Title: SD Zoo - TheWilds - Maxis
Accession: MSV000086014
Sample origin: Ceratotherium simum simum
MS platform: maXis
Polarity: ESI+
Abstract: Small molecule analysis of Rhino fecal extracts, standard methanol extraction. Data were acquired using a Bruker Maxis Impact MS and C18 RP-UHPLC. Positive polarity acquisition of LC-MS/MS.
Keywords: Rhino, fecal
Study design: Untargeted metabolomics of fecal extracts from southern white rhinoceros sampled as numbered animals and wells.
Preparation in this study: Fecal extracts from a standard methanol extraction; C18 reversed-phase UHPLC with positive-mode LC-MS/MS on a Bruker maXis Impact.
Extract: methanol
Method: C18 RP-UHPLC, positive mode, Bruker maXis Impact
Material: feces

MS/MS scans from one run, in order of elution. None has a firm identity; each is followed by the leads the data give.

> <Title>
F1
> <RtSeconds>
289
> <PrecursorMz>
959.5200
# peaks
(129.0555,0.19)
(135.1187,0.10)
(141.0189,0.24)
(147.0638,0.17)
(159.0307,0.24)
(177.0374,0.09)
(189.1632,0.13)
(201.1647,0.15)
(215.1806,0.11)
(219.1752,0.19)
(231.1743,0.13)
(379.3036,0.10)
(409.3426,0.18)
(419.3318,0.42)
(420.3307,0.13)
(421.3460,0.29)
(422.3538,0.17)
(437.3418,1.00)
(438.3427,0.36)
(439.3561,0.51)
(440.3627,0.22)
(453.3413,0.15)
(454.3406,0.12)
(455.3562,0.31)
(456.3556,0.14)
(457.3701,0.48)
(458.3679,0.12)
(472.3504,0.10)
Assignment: Likely formula C48H78O19 ([M+H]+, ion C48H79O19+). A better scan would help confirm this. Estimated probability 0.86.
Annotated peaks: m/z 129.0555 C6H9O3+; m/z 141.0189 C6H5O4+; m/z 201.1647 C15H21+; m/z 215.1806 C16H23+; m/z 219.1752 C15H23O+; m/z 231.1743 C16H23O+; m/z 379.3036 C27H39O+; m/z 419.3318 C30H43O+; m/z 437.3418 C30H45O2+; m/z 453.3413 C30H45O3+; m/z 455.3562 C30H47O3+; m/z 457.3701 C30H49O3+
Structure candidates for C48H78O19 [M+H]+, most likely first: CC1OC(OC2C(OC3C(OC4CCC5(C)C(CCC6(C)C5CC=C5C7CC(C)(CO)CC(O)C7(C)CCC56C)C4(C)CO)OC(C(=O)O)C(O)C3O)OC(CO)C(O)C2O)C(O)C(O)C1O: 0.12; soyasaponin A3, CC1OC(OC2C(OC3C(OC4CCC5(C)C(CCC6(C)C5CC=C5C7CC(C)(C)C(O)C(O)C7(C)CCC56C)C4(C)CO)OC(C(=O)O)C(O)C3O)OC(CO)C(O)C2O)C(O)C(O)C1O: 0.07; other: 0.81

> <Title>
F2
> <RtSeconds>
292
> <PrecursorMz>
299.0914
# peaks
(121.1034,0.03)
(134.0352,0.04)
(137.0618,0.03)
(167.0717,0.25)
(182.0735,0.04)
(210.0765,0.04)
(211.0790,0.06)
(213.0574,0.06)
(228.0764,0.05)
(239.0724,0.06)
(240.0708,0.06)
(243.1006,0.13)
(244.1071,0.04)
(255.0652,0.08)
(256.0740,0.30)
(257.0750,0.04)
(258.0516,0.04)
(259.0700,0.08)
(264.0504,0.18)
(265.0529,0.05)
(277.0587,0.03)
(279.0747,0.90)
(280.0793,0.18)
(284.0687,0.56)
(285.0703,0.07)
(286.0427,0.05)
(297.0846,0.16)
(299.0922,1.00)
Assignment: Likely formula C17H14O5 ([M+H]+, ion C17H15O5+).

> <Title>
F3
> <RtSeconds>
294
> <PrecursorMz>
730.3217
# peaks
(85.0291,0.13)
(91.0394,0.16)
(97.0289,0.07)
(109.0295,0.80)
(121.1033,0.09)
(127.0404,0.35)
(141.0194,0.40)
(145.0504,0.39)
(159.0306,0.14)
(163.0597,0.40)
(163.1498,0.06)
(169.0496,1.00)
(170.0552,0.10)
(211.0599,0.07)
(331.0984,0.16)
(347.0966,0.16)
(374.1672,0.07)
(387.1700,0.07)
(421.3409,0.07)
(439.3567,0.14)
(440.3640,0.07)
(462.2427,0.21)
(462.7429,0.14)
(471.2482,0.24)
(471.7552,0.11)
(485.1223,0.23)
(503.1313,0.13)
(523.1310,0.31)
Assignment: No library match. Formula: undetermined. Low-mass fragments fit 163.1498 C12H19+, 127.0404 C6H7O3+, 109.0295 C6H5O2+, 91.0394 C3H7O3+, 85.0291 C4H5O2+.

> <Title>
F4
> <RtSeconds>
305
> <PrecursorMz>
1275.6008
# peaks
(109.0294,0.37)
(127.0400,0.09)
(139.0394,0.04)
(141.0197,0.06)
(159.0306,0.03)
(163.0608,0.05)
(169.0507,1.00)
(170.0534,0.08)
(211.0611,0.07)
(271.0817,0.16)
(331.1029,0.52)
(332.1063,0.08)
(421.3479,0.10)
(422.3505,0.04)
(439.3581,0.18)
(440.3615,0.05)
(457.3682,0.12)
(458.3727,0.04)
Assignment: Likely Soyasaponin Af, CC(=O)OCC1OC(OC2C(O)COC(OC3C(O)C(C)(C)CC4C5=CCC6C7(C)CCC(OC8OC(C(=O)O)C(O)C(O)C8OC8OC(CO)C(O)C(O)C8O)C(C)(CO)C7CCC6(C)C5(C)CCC43C)C2O)C(OC(C)=O)C(OC(C)=O)C1OC(C)=O or a close isomer (C61H94O28, [M+H]+). Likely class: Organooxygen compounds. Estimated probability 0.78.
Annotated peaks: m/z 109.0294 C6H5O2+; m/z 127.0400 C6H7O3+; m/z 139.0394 C7H7O3+; m/z 141.0197 C6H5O4+; m/z 163.0608 C6H11O5+; m/z 169.0507 C8H9O4+; m/z 211.0611 C10H11O5+; m/z 271.0817 C12H15O7+; m/z 331.1029 C14H19O9+; m/z 421.3479 C30H45O+; m/z 439.3581 C30H47O2+; m/z 457.3682 C30H49O3+
Structure candidates for C61H94O28 [M+H]+, most likely first: Soyasaponin Af, CC(=O)OCC1OC(OC2C(O)COC(OC3C(O)C(C)(C)CC4C5=CCC6C7(C)CCC(OC8OC(C(=O)O)C(O)C(O)C8OC8OC(CO)C(O)C(O)C8O)C(C)(CO)C7CCC6(C)C5(C)CCC43C)C2O)C(OC(C)=O)C(OC(C)=O)C1OC(C)=O: 0.78; other: 0.22

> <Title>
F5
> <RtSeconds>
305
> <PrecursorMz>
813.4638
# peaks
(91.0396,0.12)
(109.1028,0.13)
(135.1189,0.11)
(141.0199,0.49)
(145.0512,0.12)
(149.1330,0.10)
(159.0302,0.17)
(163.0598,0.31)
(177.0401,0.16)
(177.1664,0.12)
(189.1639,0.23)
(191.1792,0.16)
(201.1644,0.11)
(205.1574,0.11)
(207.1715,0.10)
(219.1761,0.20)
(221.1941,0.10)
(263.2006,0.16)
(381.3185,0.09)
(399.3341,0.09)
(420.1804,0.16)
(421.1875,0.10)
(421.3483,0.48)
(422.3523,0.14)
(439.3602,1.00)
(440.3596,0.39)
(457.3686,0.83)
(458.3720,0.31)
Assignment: [M+H]+ of C42H68O15; a weak lead is Kudzusaponin SA1, CC1(C)CC2C3=CCC4C5(C)CCC(OC6OC(C(=O)O)C(O)C(O)C6OC6OC(CO)C(O)C(O)C6O)C(C)(CO)C5CCC4(C)C3(C)CCC2(C)C(O)C1O or something close to it. Estimated probability 0.52.
Annotated peaks: m/z 91.0396 C3H7O3+; m/z 109.1028 C8H13+; m/z 141.0199 C6H5O4+; m/z 145.0512 C6H9O4+; m/z 149.1330 C11H17+; m/z 159.0302 C6H7O5+; m/z 177.0401 C6H9O6+; m/z 189.1639 C14H21+; m/z 201.1644 C15H21+; m/z 219.1761 C15H23O+; m/z 263.2006 C17H27O2+; m/z 381.3185 C27H41O+; m/z 420.1804 C22H28O8+•; m/z 421.1875 C22H29O8+; m/z 421.3483 C30H45O+; m/z 439.3602 C30H47O2+; m/z 457.3686 C30H49O3+
Structure candidates for C42H68O15 [M+H]+, most likely first: Kudzusaponin SA1, CC1(C)CC2C3=CCC4C5(C)CCC(OC6OC(C(=O)O)C(O)C(O)C6OC6OC(CO)C(O)C(O)C6O)C(C)(CO)C5CCC4(C)C3(C)CCC2(C)C(O)C1O: 0.35; CC1(CO)CCC2(CO)C(O)CC3(C)C(=CCC4C5(C)CCC(OC6OC(C(=O)O)C(O)C(OC7OC(CO)C(O)C(O)C7O)C6O)C(C)(C)C5CCC43C)C2C1: 0.04; CC1(CO)CC(O)C2(C)CCC3(C)C(=CCC4C5(C)CCC(OC6OC(C(=O)O)C(O)C(O)C6OC6OC(CO)C(O)C(O)C6O)C(C)(CO)C5CCC43C)C2C1: 0.04; other: 0.57

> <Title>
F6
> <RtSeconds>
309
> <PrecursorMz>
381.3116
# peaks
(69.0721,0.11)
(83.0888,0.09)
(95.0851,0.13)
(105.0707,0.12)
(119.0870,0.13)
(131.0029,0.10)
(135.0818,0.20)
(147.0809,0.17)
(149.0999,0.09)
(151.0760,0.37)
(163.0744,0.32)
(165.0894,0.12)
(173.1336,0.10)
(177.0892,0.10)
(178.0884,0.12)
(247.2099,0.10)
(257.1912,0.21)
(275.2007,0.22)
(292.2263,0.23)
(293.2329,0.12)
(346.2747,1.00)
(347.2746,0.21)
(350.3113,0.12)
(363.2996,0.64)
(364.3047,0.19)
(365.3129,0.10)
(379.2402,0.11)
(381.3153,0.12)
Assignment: Ion formula probably C22H41N2O3+. This spectrum alone may not be enough to confirm it.

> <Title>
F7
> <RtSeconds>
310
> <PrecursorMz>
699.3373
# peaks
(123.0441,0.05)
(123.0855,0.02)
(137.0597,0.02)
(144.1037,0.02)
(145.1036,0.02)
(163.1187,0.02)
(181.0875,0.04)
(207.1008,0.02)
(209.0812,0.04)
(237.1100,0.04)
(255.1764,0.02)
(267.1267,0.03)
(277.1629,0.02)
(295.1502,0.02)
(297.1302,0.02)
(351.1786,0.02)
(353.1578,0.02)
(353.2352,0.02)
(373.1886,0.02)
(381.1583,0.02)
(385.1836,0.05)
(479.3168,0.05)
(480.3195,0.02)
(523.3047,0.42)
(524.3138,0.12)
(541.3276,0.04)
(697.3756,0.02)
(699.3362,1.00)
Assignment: Ion formula probably C36H52NaO12+. Estimated probability 0.82.
Annotated peaks: m/z 123.0441 C7H7O2+; m/z 137.0597 C8H9O2+; m/z 181.0875 C10H13O3+; m/z 207.1008 C10H16NaO3+; m/z 209.0812 C11H13O4+; m/z 237.1100 C11H18NaO4+; m/z 255.1764 C18H23O+; m/z 295.1502 C23H19+; m/z 297.1302 C22H17O+; m/z 351.1786 C17H28NaO6+; m/z 353.1578 C16H26NaO7+; m/z 353.2352 C20H33O5+; m/z 373.1886 C18H29O8+; m/z 381.1583 C19H25O8+; m/z 385.1836 C17H30NaO8+; m/z 523.3047 C30H44NaO6+; m/z 699.3362 C36H52NaO12+ precursor

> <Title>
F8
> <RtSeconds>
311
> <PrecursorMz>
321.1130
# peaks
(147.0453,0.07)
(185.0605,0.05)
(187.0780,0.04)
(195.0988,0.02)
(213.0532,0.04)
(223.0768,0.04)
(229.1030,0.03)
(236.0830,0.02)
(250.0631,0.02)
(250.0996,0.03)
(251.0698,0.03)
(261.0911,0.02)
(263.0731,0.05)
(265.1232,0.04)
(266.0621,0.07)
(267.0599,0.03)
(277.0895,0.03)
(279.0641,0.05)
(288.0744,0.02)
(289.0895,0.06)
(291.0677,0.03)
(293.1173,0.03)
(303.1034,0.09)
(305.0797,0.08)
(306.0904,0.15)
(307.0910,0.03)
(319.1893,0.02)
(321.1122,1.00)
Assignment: Likely formula C20H16O4 ([M+H]+, ion C20H17O4+).

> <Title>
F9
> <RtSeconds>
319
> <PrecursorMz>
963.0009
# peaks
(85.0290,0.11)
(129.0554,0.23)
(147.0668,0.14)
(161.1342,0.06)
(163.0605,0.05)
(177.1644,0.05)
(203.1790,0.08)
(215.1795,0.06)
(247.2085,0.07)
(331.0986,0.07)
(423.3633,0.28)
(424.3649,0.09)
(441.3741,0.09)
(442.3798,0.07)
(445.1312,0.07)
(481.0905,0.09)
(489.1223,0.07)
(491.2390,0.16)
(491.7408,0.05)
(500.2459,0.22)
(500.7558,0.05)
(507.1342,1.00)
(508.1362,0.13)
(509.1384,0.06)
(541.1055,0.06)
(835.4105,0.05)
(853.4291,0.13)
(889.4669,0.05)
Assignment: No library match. Formula: undetermined. Low-mass fragments fit 161.1342 C12H17+, 85.0290 C4H5O2+.

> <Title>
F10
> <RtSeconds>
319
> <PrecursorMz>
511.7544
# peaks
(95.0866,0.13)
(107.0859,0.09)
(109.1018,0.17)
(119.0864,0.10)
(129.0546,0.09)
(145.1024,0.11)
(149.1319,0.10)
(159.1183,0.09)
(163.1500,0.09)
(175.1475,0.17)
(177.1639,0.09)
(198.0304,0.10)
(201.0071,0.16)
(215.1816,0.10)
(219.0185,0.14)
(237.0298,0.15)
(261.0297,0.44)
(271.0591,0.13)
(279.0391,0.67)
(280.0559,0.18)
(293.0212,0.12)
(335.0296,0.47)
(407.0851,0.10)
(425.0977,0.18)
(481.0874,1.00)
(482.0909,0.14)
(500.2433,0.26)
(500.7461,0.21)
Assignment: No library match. Formula: undetermined. Low-mass fragments fit 159.1183 C12H15+, 145.1024 C11H13+, 119.0864 C9H11+, 109.1018 C8H13+, 107.0859 C8H11+, 95.0866 C7H11+.

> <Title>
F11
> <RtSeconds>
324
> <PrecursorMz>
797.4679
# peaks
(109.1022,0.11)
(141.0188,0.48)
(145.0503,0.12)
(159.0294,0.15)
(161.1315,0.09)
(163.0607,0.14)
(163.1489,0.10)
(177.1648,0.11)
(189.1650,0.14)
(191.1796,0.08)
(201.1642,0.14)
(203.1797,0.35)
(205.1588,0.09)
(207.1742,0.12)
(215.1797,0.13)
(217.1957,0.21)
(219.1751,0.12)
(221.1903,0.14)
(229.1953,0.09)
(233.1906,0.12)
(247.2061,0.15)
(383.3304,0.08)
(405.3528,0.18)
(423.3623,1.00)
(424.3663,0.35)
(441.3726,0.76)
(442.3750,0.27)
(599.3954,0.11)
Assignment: [M+H]+ of C42H68O14; a weak lead is Soyasaponin III, CC1(C)CC(O)C2(C)CCC3(C)C(=CCC4C5(C)CCC(OC6OC(C(=O)O)C(O)C(O)C6OC6OC(CO)C(O)C(O)C6O)C(C)(CO)C5CCC43C)C2C1 or something close to it. Likely class: Prenol lipids. Estimated probability 0.69.
Annotated peaks: m/z 109.1022 C8H13+; m/z 141.0188 C6H5O4+; m/z 145.0503 C6H9O4+; m/z 159.0294 C6H7O5+; m/z 163.0607 C6H11O5+; m/z 163.1489 C12H19+; m/z 177.1648 C13H21+; m/z 189.1650 C14H21+; m/z 191.1796 C14H23+; m/z 201.1642 C15H21+; m/z 203.1797 C15H23+; m/z 205.1588 C14H21O+; m/z 207.1742 C14H23O+; m/z 215.1797 C16H23+; m/z 217.1957 C16H25+; m/z 219.1751 C15H23O+; m/z 221.1903 C15H25O+; m/z 229.1953 C17H25+; m/z 233.1906 C16H25O+; m/z 247.2061 C17H27O+; m/z 405.3528 C30H45+; m/z 423.3623 C30H47O+; m/z 441.3726 C30H49O2+; m/z 599.3954 C36H55O7+
Structure candidates for C42H68O14 [M+H]+, most likely first: Soyasaponin III, CC1(C)CC(O)C2(C)CCC3(C)C(=CCC4C5(C)CCC(OC6OC(C(=O)O)C(O)C(O)C6OC6OC(CO)C(O)C(O)C6O)C(C)(CO)C5CCC43C)C2C1: 0.69; CC1(C)CC2C3=CCC4C5(C)CCC(OC6OC(C(=O)O)C(O)C(O)C6OC6OC(CO)C(O)C(O)C6O)C(C)(CO)C5CCC4(C)C3(C)CCC2(C)CC1O: 0.07; other: 0.24

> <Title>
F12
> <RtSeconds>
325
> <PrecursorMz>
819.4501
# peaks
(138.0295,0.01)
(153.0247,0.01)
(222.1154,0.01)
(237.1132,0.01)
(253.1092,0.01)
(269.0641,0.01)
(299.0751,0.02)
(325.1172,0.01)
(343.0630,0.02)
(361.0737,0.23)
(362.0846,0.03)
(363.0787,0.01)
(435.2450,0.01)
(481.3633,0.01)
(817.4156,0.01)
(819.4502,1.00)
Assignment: [M+Na]+ of C42H68O14; a weak lead is Soyasaponin III, CC1(C)CC(O)C2(C)CCC3(C)C(=CCC4C5(C)CCC(OC6OC(C(=O)O)C(O)C(O)C6OC6OC(CO)C(O)C(O)C6O)C(C)(CO)C5CCC43C)C2C1 or something close to it. Estimated probability 0.56.
Annotated peaks: m/z 237.1132 C13H17O4+; m/z 269.0641 C10H14NaO7+; m/z 299.0751 C11H16NaO8+; m/z 343.0630 C21H11O5+; m/z 361.0737 C21H13O6+; m/z 819.4502 C42H68NaO14+ precursor
Structure candidates for C42H68O14 [M+Na]+, most likely first: Soyasaponin III, CC1(C)CC(O)C2(C)CCC3(C)C(=CCC4C5(C)CCC(OC6OC(C(=O)O)C(O)C(O)C6OC6OC(CO)C(O)C(O)C6O)C(C)(CO)C5CCC43C)C2C1: 0.56; CC1(C)CC2C3=CCC4C5(C)CCC(OC6OC(C(=O)O)C(O)C(O)C6OC6OC(CO)C(O)C(O)C6O)C(C)(CO)C5CCC4(C)C3(C)CCC2(C)CC1O: 0.06; CC1(C)CCC2(CO)C(O)CC3(C)C(=CCC4C5(C)CCC(OC6OC(C(=O)O)C(O)C(O)C6OC6OC(CO)C(O)C(O)C6O)C(C)(C)C5CCC43C)C2C1: 0.06; other: 0.32

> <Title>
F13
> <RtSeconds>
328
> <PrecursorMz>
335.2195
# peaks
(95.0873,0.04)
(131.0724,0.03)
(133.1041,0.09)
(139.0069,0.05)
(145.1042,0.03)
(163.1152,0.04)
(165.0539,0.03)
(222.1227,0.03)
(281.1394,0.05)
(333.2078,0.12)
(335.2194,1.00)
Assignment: Ion formula probably C18H32NaO4+. A better scan would help confirm this.

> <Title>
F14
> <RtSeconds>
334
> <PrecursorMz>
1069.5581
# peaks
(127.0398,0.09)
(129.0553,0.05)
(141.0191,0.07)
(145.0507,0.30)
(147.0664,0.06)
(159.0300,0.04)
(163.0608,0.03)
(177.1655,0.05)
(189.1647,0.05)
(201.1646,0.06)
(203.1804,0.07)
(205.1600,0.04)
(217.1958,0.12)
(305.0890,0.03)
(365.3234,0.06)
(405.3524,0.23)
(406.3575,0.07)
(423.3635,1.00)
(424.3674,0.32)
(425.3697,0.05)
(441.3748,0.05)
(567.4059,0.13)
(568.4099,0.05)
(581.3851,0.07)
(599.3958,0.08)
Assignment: Likely Soyasaponin bg, CC1=C(O)C(=O)CC(OC2CC(C)(C)CC3C4=CCC5C6(C)CCC(OC7OC(C(=O)O)C(O)C(O)C7OC7OC(CO)C(O)C(O)C7OC7OC(C)C(O)C(O)C7O)C(C)(CO)C6CCC5(C)C4(C)CCC23C)O1 or a close isomer (C54H84O21, [M+H]+). Estimated probability 0.72.
Annotated peaks: m/z 127.0398 C6H7O3+; m/z 129.0553 C6H9O3+; m/z 141.0191 C6H5O4+; m/z 145.0507 C6H9O4+; m/z 147.0664 C6H11O4+; m/z 177.1655 C13H21+; m/z 189.1647 C14H21+; m/z 201.1646 C15H21+; m/z 203.1804 C15H23+; m/z 205.1600 C14H21O+; m/z 217.1958 C16H25+; m/z 365.3234 C27H41+; m/z 405.3524 C30H45+; m/z 423.3635 C30H47O+; m/z 441.3748 C30H49O2+; m/z 599.3958 C36H55O7+
Structure candidates for C54H84O21 [M+H]+, most likely first: Soyasaponin bg, CC1=C(O)C(=O)CC(OC2CC(C)(C)CC3C4=CCC5C6(C)CCC(OC7OC(C(=O)O)C(O)C(O)C7OC7OC(CO)C(O)C(O)C7OC7OC(C)C(O)C(O)C7O)C(C)(CO)C6CCC5(C)C4(C)CCC23C)O1: 0.72; other: 0.28

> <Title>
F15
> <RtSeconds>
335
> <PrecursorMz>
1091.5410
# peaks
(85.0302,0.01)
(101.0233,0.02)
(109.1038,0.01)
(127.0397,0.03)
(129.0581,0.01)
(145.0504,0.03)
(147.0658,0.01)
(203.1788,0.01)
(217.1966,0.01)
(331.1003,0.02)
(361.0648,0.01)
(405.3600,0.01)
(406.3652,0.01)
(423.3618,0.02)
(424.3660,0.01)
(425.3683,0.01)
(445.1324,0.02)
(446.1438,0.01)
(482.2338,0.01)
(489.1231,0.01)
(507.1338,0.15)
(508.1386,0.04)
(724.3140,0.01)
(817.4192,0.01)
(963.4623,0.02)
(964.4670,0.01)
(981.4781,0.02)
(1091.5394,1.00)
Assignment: Likely Soyasaponin bg, CC1=C(O)C(=O)CC(OC2CC(C)(C)CC3C4=CCC5C6(C)CCC(OC7OC(C(=O)O)C(O)C(O)C7OC7OC(CO)C(O)C(O)C7OC7OC(C)C(O)C(O)C7O)C(C)(CO)C6CCC5(C)C4(C)CCC23C)O1 or a close isomer (C54H84O21, [M+Na]+). Estimated probability 0.78.
Annotated peaks: m/z 101.0233 C4H5O3+; m/z 127.0397 C6H7O3+; m/z 145.0504 C6H9O4+; m/z 147.0658 C6H11O4+; m/z 217.1966 C16H25+; m/z 331.1003 C12H20NaO9+; m/z 405.3600 C23H49O5+; m/z 423.3618 C28H48NaO+; m/z 817.4192 C38H66NaO17+; m/z 981.4781 C49H73O20+; m/z 1091.5394 C54H84NaO21+ precursor
Structure candidates for C54H84O21 [M+Na]+, most likely first: Soyasaponin bg, CC1=C(O)C(=O)CC(OC2CC(C)(C)CC3C4=CCC5C6(C)CCC(OC7OC(C(=O)O)C(O)C(O)C7OC7OC(CO)C(O)C(O)C7OC7OC(C)C(O)C(O)C7O)C(C)(CO)C6CCC5(C)C4(C)CCC23C)O1: 0.78; other: 0.22

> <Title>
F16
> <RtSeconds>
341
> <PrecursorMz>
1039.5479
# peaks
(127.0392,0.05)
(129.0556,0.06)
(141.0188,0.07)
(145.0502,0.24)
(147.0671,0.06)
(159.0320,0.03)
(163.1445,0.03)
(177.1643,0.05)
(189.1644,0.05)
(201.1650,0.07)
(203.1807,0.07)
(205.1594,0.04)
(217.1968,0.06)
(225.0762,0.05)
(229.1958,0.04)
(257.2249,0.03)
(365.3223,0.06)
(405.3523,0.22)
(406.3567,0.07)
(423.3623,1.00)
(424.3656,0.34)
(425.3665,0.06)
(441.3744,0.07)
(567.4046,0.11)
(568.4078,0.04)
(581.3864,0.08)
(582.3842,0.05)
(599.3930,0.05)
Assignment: Likely 3-Rha(1-2)Ara(1-2)GluA-22-DDMP Soyasaponenol B (NMR), CC1=C(O)C(=O)CC(OC2CC(C)(C)CC3C4=CCC5C6(C)CCC(OC7OC(C(=O)O)C(O)C(O)C7OC7OCC(O)C(O)C7OC7OC(C)C(O)C(O)C7O)C(C)(CO)C6CCC5(C)C4(C)CCC23C)O1 or a close isomer (C53H82O20, [M+H]+). Estimated probability 0.80.
Annotated peaks: m/z 127.0392 C6H7O3+; m/z 129.0556 C6H9O3+; m/z 141.0188 C6H5O4+; m/z 145.0502 C6H9O4+; m/z 177.1643 C13H21+; m/z 189.1644 C14H21+; m/z 201.1650 C15H21+; m/z 203.1807 C15H23+; m/z 205.1594 C14H21O+; m/z 217.1968 C16H25+; m/z 225.0762 C11H13O5+; m/z 365.3223 C27H41+; m/z 405.3523 C30H45+; m/z 423.3623 C30H47O+; m/z 441.3744 C30H49O2+; m/z 581.3864 C36H53O6+
Structure candidates for C53H82O20 [M+H]+, most likely first: 3-Rha(1-2)Ara(1-2)GluA-22-DDMP Soyasaponenol B (NMR), CC1=C(O)C(=O)CC(OC2CC(C)(C)CC3C4=CCC5C6(C)CCC(OC7OC(C(=O)O)C(O)C(O)C7OC7OCC(O)C(O)C7OC7OC(C)C(O)C(O)C7O)C(C)(CO)C6CCC5(C)C4(C)CCC23C)O1: 0.80; other: 0.20

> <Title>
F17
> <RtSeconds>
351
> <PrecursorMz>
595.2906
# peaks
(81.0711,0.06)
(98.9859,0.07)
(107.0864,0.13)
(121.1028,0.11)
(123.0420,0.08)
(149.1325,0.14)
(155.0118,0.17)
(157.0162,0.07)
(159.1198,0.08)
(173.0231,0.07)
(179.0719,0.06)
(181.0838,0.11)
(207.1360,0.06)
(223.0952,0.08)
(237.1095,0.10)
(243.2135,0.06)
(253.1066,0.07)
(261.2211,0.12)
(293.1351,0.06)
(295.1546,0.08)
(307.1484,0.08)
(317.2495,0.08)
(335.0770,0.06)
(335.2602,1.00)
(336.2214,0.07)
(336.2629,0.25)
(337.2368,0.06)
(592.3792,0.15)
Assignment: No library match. Formula: undetermined. Low-mass fragments fit 149.1325 C11H17+, 107.0864 C8H11+, 81.0711 C6H9+.

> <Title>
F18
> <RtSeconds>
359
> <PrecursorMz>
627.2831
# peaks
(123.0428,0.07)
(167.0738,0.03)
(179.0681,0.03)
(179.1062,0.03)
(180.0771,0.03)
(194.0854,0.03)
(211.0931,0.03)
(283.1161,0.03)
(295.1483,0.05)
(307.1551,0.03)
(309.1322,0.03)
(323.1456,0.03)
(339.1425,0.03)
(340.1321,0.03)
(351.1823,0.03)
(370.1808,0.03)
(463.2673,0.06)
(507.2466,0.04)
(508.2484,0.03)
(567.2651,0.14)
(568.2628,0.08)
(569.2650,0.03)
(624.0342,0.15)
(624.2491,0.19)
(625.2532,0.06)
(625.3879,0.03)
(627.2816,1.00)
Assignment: Ion formula probably C35H39N4O7+. A better scan would help confirm this. Estimated probability 0.74.
Annotated peaks: m/z 123.0428 C5H5N3O+•; m/z 167.0738 C12H9N+•; m/z 179.0681 C5H11N2O5+; m/z 179.1062 C9H13N3O+•; m/z 180.0771 C8H10N3O2+; m/z 194.0854 C13H10N2+•; m/z 211.0931 C6H15N2O6+; m/z 283.1161 C12H17N3O5+•; m/z 295.1483 C23H19+; m/z 307.1551 C17H23O5+; m/z 309.1322 C14H19N3O5+•; m/z 323.1456 C24H19O+; m/z 339.1425 C15H21N3O6+•; m/z 340.1321 C18H18N3O4+; m/z 463.2673 C33H35O2+; m/z 567.2651 C33H35N4O5+ loss of C2H4O2; m/z 568.2628 C34H36N2O6+•; m/z 627.2816 C35H39N4O7+ precursor

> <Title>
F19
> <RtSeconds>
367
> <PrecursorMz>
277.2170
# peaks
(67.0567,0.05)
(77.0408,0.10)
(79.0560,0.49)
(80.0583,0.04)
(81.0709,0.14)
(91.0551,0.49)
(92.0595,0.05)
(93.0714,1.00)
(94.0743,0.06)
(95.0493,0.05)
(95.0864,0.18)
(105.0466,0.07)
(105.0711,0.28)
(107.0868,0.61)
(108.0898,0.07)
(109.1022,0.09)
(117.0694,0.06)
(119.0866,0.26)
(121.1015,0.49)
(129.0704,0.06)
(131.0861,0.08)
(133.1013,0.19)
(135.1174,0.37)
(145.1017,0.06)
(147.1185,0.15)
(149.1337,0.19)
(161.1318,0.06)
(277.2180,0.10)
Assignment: The ion is C18H29O2+. Estimated probability 1.00.
Annotated peaks: m/z 81.0709 C6H9+; m/z 91.0551 C7H7+; m/z 95.0493 C6H7O+; m/z 95.0864 C7H11+; m/z 105.0711 C8H9+; m/z 107.0868 C8H11+; m/z 109.1022 C8H13+; m/z 119.0866 C9H11+; m/z 121.1015 C9H13+; m/z 129.0704 C10H9+; m/z 131.0861 C10H11+; m/z 133.1013 C10H13+; m/z 135.1174 C10H15+; m/z 145.1017 C11H13+; m/z 147.1185 C11H15+; m/z 149.1337 C11H17+; m/z 277.2180 C18H29O2+ precursor
